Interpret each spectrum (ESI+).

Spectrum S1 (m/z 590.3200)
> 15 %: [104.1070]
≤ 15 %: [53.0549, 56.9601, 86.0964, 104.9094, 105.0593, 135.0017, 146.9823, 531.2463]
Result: Tentatively the lipid LPC 22:6 (C30H50NO7P, [M+Na]+). Eluted at 360 s.
Peak assignments: m/z 531.2463 C27H41NaO7P+ loss of C3H9N; m/z 146.9823 C2H5NaO4P+; m/z 104.1070 C5H14NO+; m/z 86.0964 C5H12N+

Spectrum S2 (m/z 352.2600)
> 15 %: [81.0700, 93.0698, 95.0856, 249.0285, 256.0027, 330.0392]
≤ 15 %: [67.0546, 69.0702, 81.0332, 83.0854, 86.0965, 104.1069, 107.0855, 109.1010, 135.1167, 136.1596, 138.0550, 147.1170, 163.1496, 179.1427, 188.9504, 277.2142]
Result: Low-mass fragments fit 147.1170 C11H15+, 138.0550 C7H8NO2+, 135.1167 C10H15+, 109.1010 C8H13+, 107.0855 C8H11+, 104.1069 C5H14NO+, 95.0856 C7H11+, 93.0698 C7H9+, 86.0965 C5H12N+, 83.0854 C6H11+, 81.0700 C6H9+, 81.0332 C5H5O+, 69.0702 C5H9+, 67.0546 C5H7+. No formula scored well. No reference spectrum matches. Eluted at 372 s.

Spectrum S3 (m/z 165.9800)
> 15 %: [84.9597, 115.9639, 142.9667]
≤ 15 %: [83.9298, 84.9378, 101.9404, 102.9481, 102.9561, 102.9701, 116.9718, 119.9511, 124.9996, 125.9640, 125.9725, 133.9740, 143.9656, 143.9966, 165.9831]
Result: Reads as inorganic or metal-containing ion. Eluted at 376 s.

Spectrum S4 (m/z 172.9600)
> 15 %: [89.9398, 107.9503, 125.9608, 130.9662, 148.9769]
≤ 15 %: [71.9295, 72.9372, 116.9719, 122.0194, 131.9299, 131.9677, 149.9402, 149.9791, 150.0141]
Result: Reads as inorganic or metal-containing ion. Eluted at 368 s.

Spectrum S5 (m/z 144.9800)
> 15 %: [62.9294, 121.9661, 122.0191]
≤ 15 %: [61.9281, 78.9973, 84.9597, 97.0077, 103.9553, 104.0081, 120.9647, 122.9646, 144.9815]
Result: Reads as inorganic or metal-containing ion. Eluted at 375 s.

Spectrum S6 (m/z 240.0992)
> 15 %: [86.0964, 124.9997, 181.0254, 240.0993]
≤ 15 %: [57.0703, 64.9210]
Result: [M]+ of C8H19NO5P; a weak lead is C[N+](C)(C)CCOP(=O)(O)OCCC=O or something close to it. Likely class: Organic phosphoric acids and derivatives. Eluted at 365 s.
Ranked candidates: Glycero-3-phosphocholine, C[N+](C)(C)CCOP(=O)([O-])OCC(O)CO as [M+H-H2O]+: 30%; C[N+](C)(C)CCOP(=O)(O)OCCC=O as [M]+: 21%; C[N+](C)(C)CCOP(=O)([O-])OCC1CO1 as [M+H]+: 6%; 2-oxopropyl 2-(trimethylazaniumyl)ethyl phosphate, CC(=O)COP(=O)([O-])OCC[N+](C)(C)C as [M]+: 6%; none of these: 37%
Peak assignments: m/z 240.0993 C8H19NO5P+ (precursor); m/z 181.0254 C5H10O5P+ loss of C3H9N; m/z 124.9997 C2H6O4P+; m/z 86.0964 C5H12N+; m/z 57.0703 C4H9+

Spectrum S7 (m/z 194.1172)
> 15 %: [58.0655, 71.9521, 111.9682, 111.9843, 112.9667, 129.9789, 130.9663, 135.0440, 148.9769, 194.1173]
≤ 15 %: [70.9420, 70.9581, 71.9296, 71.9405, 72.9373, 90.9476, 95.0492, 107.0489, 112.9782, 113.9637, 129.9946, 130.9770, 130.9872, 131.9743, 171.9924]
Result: The ion is C11H16NO2+. Much of the strong signal is not assigned to this ion. Eluted at 360 s.

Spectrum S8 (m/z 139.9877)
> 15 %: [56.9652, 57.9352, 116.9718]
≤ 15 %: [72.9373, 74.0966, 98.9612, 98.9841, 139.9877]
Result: Reads as inorganic or metal-containing ion. Eluted at 360 s.

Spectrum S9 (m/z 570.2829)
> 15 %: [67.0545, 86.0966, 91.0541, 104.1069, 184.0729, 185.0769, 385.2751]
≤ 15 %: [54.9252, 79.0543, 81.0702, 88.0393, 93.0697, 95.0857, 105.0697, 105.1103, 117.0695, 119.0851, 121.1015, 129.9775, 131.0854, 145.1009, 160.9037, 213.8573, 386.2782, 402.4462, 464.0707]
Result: Tentatively the lipid LPS 22:6 (C28H44NO9P, [M+H]+). A better scan would help confirm this. Eluted at 361 s.
Peak assignments: m/z 385.2751 C25H37O3+; m/z 184.0729 C5H15NO4P+; m/z 145.1009 C11H13+; m/z 131.0854 C10H11+; m/z 129.9775 C3NO5+; m/z 121.1015 C9H13+; m/z 119.0851 C9H11+; m/z 117.0695 C9H9+; m/z 105.0697 C8H9+; m/z 104.1069 C5H14NO+; m/z 95.0857 C7H11+; m/z 93.0697 C7H9+; m/z 91.0541 C7H7+; m/z 88.0393 C3H6NO2+; m/z 86.0966 C5H12N+; m/z 81.0702 C6H9+; m/z 79.0543 C6H7+; m/z 67.0545 C5H7+

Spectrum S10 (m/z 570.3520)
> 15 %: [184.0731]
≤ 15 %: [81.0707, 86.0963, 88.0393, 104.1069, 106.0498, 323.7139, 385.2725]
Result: Low-mass fragments fit 86.0963 C5H12N+. Ranked ion formulas (unconfirmed): C28H54NNaO7P+ (score 0.35, explains 87%). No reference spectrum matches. Eluted at 364 s.

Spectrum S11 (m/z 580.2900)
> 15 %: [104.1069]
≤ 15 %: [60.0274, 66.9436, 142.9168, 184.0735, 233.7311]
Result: Low-mass fragments fit 104.1069 C5H14NO+. Ranked ion formulas (unconfirmed): C33H42NO8+ (score 0.33, explains 57%); C28H47NNaO8S+ (score 0.08, explains 57%). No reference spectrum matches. Eluted at 374 s.

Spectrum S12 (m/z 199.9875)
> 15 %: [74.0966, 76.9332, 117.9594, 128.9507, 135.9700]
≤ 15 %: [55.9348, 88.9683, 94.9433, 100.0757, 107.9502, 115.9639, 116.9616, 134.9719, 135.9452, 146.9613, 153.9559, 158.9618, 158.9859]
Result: Reads as inorganic or metal-containing ion. Eluted at 372 s.

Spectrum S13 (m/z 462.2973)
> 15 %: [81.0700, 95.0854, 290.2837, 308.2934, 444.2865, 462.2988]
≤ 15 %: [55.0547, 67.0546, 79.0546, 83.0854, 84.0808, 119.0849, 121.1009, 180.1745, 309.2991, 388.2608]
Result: Likely the lipid LPE O-18:3 (C23H44NO6P, [M+H]+). Eluted at 367 s.
Peak assignments: m/z 462.2988 C23H45NO6P+ (precursor); m/z 444.2865 C23H43NO5P+ loss of H2O; m/z 388.2608 C20H39NO4P+ loss of C3H6O2; m/z 290.2837 C20H36N+; m/z 180.1745 C12H22N+; m/z 121.1009 C9H13+; m/z 119.0849 C9H11+; m/z 95.0854 C7H11+; m/z 84.0808 C5H10N+; m/z 83.0854 C6H11+; m/z 81.0700 C6H9+; m/z 79.0546 C6H7+; m/z 67.0546 C5H7+; m/z 55.0547 C4H7+

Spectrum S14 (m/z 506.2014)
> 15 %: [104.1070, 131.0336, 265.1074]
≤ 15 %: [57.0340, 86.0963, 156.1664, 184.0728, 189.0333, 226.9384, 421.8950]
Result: Ion formula probably C25H32NO10+. Another ion of the same compound would help confirm this. Eluted at 368 s.
Peak assignments: m/z 265.1074 C14H17O5+; m/z 184.0728 C9H12O4+•; m/z 131.0336 C5H7O4+; m/z 57.0340 C3H5O+

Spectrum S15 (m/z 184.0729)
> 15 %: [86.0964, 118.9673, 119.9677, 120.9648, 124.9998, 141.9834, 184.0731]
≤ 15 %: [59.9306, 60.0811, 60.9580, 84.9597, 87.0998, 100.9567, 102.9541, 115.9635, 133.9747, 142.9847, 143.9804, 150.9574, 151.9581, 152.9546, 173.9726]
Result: The ion is C5H15NO4P+. Eluted at 366 s.

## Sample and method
Organism: Mus musculus
Instrument: Q Exactive
This injection: sex: female; material: vagina; method: C18 reverse phase, positive ESI, Q Exactive; extract: methanol-water (1:1)
Study: ABX 3D Mouse Plates 17-21
